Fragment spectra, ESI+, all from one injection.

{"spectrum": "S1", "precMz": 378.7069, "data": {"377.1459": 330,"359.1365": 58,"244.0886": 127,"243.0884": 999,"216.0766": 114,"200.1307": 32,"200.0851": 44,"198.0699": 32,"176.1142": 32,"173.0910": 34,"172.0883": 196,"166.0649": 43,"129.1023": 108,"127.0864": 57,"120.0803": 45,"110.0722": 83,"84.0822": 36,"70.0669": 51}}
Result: Small ions: 129.1023 C6H13N2O+, 127.0864 C6H11N2O+. Observed at 2.8 min.

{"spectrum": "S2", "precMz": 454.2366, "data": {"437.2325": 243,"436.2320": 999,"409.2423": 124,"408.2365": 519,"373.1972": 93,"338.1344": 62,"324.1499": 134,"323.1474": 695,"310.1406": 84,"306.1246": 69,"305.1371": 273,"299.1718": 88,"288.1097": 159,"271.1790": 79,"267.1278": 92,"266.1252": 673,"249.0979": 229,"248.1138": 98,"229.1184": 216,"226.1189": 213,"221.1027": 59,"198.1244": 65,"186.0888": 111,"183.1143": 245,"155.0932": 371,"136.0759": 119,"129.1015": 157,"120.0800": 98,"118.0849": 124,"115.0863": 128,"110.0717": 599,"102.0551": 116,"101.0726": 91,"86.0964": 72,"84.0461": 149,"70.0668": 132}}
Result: Small ions: 136.0759 C8H10NO+, 120.0800 C8H10N+, 115.0863 C5H11N2O+, 102.0551 C4H8NO2+, 86.0964 C5H12N+. Observed at 2.8 min.

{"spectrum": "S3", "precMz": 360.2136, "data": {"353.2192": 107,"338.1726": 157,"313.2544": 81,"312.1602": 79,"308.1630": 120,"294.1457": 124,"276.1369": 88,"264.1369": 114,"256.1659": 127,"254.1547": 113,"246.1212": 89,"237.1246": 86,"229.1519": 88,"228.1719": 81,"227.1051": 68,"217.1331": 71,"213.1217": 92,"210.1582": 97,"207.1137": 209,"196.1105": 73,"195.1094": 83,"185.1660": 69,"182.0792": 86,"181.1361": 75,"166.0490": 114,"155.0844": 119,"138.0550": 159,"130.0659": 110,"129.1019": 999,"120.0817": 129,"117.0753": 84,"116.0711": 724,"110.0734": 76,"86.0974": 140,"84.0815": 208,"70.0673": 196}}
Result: Likely formula C16H29N3O6 ([M+H]+, ion C16H30N3O6+). This scan alone may not settle the call. Estimated probability 0.87. Observed at 2.6 min.
Ranked candidates for C16H29N3O6 [M+H]+: 0.28 Glu-Ile-Val, CCC(C)C(NC(=O)C(N)CCC(=O)O)C(=O)NC(C(=O)O)C(C)C; 0.07 Glu-Leu-Val, CC(C)CC(NC(=O)C(N)CCC(=O)O)C(=O)NC(C(=O)O)C(C)C; 0.65 other
Peak assignments: 84.0815 C5H10N+; 116.0711 C5H10NO2+; 129.1019 C6H13N2O+; 138.0550 C7H8NO2+; 155.0844 C12H11+; 166.0490 C8H8NO3+; 217.1331 C13H17N2O+; 256.1659 C12H22N3O3+

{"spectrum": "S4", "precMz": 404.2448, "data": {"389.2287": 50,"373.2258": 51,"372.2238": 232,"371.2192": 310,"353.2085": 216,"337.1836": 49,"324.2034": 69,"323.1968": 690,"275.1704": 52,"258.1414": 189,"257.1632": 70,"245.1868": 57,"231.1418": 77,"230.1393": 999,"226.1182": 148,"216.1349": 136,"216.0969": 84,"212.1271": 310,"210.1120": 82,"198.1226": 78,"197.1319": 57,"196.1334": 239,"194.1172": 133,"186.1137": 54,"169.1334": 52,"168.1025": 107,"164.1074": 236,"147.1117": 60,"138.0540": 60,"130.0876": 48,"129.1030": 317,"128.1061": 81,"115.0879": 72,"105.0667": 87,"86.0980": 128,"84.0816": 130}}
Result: Small ions: 169.1334 C9H17N2O+, 164.1074 C10H14NO+, 147.1117 C6H15N2O2+. Observed at 2.7 min.

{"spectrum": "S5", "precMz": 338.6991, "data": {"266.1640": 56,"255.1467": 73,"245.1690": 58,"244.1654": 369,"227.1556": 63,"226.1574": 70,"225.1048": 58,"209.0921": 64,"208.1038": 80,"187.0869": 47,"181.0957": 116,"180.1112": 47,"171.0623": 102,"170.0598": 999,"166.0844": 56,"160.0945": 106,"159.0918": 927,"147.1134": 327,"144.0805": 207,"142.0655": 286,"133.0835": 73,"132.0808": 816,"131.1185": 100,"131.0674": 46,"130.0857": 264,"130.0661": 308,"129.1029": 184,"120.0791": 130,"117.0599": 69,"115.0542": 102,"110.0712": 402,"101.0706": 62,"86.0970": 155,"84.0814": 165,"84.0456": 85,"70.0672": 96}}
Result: Small ions: 132.0808 C9H10N+, 115.0542 C9H7+, 101.0706 C4H9N2O+, 86.0970 C5H12N+, 84.0814 C5H10N+. Observed at 2.6 min.

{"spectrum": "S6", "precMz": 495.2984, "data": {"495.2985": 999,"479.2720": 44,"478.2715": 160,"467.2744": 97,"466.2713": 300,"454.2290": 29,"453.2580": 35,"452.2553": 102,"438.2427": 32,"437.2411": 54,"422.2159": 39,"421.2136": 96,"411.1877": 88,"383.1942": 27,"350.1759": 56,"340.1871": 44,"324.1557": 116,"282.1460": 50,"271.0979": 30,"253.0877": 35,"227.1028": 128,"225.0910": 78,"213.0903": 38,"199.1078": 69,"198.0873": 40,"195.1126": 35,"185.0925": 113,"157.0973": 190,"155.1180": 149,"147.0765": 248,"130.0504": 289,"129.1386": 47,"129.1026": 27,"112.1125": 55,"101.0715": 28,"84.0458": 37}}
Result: Best ion formula, uncertain: C28H39N4O4+. This scan alone may not settle the call. Estimated probability 0.69. Observed at 2.8 min.
Ranked candidates for C28H38N4O4 [M+H]+: 0.11 O=C1CC2NCCCNCCCCN(CCCN1)C(=O)CCc1ccc(O)c(c1)Oc1ccc2cc1 (in silico); 0.89 other
Peak assignments: 101.0715 C4H9N2O+; 112.1125 C7H14N+; 129.1026 C6H13N2O+; 129.1386 C7H17N2+; 130.0504 C5H8NO3+; 147.0765 C5H11N2O3+; 155.1180 C8H15N2O+; 157.0973 C7H13N2O2+; 185.0925 C8H13N2O3+; 195.1126 C10H15N2O2+; 198.0873 C8H12N3O3+; 199.1078 C9H15N2O3+; 213.0903 C14H13O2+; 225.0910 C15H13O2+; 227.1028 C10H15N2O4+; 253.0877 C19H11N+•; 271.0979 C17H11N4+; 282.1460 C16H18N4O+•; 324.1557 C18H20N4O2+•; 340.1871 C19H24N4O2+•; 350.1759 C22H24NO3+; 383.1942 C22H27N2O4+; 437.2411 C26H33N2O4+ (loss of C2H6N2); 452.2553 C26H34N3O4+ (loss of C2H5N); 466.2713 C27H36N3O4+ (loss of CH3N); 478.2715 C28H36N3O4+ (loss of NH3); 495.2985 precursor

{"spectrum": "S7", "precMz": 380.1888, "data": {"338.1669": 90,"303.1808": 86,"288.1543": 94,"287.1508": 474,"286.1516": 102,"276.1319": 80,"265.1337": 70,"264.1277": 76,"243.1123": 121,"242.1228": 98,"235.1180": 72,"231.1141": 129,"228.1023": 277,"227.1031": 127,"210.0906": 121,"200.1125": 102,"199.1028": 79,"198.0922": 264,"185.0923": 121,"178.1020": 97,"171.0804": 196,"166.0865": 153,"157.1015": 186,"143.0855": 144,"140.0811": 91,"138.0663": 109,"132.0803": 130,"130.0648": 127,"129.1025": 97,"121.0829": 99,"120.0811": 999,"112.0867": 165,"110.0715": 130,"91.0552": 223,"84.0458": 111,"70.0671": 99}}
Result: Small ions: 166.0865 C9H12NO2+, 157.1015 C12H13+, 143.0855 C11H11+, 140.0811 C6H10N3O+, 132.0803 C9H10N+, 130.0648 C9H8N+, 129.1025 C6H13N2O+, 120.0811 C8H10N+, 112.0867 C5H10N3+. Observed at 2.7 min.

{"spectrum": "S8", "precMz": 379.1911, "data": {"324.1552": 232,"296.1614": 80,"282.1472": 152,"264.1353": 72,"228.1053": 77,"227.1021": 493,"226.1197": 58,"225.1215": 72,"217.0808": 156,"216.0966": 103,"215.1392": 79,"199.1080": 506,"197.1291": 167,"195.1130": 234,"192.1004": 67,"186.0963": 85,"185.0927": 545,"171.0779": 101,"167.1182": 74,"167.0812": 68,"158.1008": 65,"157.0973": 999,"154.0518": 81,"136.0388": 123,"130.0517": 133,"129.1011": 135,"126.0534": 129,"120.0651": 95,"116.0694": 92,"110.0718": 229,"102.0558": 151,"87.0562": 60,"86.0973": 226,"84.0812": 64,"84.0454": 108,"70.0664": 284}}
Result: Small ions: 167.1182 C9H15N2O+, 167.0812 C8H11N2O2+, 120.0651 C4H10NO3+, 84.0812 C5H10N+. Observed at 2.6 min.

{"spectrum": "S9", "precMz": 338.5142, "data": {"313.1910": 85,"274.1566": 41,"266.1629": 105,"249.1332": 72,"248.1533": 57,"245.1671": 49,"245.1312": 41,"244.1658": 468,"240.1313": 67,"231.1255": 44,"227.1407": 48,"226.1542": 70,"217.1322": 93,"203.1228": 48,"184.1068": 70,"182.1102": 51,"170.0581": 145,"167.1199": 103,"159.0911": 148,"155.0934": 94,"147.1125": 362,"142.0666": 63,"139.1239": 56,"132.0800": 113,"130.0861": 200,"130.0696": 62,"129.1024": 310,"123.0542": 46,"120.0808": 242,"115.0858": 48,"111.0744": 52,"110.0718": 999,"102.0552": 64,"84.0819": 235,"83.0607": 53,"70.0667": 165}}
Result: Small ions: 132.0800 C9H10N+, 130.0861 C6H12NO2+, 129.1024 C6H13N2O+, 120.0808 C8H10N+, 102.0552 C4H8NO2+, 83.0607 C4H7N2+. Observed at 2.7 min.

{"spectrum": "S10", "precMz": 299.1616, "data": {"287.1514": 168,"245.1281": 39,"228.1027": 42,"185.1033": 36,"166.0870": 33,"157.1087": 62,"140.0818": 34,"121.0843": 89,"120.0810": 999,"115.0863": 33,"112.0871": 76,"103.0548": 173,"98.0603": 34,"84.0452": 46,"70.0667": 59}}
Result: Small ions: 120.0810 C8H10N+, 103.0548 C8H7+. Observed at 2.7 min.

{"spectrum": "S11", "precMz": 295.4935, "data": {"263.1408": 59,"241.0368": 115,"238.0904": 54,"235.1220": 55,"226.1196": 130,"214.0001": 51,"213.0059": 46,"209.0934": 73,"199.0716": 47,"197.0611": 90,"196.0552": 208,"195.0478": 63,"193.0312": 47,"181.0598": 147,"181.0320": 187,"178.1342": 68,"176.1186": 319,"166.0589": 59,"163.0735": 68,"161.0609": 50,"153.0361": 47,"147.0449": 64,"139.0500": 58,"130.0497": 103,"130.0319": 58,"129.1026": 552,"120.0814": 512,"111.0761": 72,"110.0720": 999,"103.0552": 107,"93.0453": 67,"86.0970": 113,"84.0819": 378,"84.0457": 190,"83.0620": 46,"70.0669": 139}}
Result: Small ions: 86.0970 C5H12N+. Observed at 2.8 min.

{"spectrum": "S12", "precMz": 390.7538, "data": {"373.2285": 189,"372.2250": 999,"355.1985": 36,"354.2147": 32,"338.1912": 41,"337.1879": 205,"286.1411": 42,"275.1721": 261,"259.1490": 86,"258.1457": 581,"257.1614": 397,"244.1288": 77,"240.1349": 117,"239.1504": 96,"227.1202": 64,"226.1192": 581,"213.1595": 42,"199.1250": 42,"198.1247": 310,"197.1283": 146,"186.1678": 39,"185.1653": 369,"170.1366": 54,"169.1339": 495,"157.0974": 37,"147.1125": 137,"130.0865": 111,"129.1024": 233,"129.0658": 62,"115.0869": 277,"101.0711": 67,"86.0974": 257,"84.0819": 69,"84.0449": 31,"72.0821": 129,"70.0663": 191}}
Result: Small ions: 169.1339 C9H17N2O+, 147.1125 C6H15N2O2+, 130.0865 C6H12NO2+, 129.1024 C6H13N2O+, 129.0658 C5H9N2O2+, 115.0869 C5H11N2O+, 101.0711 C4H9N2O+. Observed at 2.8 min.

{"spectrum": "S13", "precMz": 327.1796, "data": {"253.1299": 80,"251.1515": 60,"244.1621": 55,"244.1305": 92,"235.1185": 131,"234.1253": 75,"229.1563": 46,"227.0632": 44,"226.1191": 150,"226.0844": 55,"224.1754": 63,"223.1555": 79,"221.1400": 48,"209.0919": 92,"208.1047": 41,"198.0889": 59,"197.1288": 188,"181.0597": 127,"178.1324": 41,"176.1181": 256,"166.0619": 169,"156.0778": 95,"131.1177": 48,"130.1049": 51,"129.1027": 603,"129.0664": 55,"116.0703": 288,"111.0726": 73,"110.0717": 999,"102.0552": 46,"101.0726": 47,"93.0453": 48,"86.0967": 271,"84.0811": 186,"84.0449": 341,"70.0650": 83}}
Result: Small ions: 129.1027 C6H13N2O+, 116.0703 C5H10NO2+, 86.0967 C5H12N+, 84.0811 C5H10N+, 84.0449 C4H6NO+, 70.0650 C4H8N+. Observed at 2.7 min.

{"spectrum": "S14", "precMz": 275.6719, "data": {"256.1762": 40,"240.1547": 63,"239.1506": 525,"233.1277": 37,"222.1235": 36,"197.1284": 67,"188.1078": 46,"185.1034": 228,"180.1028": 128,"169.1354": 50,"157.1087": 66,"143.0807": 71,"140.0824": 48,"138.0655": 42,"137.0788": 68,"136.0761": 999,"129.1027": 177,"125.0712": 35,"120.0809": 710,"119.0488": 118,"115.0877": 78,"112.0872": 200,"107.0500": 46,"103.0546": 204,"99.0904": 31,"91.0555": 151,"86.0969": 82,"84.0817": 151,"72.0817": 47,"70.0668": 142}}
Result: Unknown. Observed at 2.8 min.

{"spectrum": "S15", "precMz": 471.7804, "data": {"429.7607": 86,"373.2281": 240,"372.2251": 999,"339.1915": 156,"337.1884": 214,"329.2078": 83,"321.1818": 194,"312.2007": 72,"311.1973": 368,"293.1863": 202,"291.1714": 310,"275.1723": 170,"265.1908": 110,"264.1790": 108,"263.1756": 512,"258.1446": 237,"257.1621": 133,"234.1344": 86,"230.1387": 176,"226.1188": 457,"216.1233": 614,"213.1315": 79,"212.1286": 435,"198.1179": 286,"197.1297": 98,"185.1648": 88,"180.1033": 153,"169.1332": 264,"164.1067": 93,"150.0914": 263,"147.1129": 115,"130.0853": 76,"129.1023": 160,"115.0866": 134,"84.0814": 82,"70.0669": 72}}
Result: Small ions: 169.1332 C9H17N2O+, 164.1067 C10H14NO+, 150.0914 C9H12NO+, 129.1023 C6H13N2O+, 115.0866 C5H11N2O+, 84.0814 C5H10N+. Observed at 2.8 min.

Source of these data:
Species: Mus musculus
MS platform: impact
Study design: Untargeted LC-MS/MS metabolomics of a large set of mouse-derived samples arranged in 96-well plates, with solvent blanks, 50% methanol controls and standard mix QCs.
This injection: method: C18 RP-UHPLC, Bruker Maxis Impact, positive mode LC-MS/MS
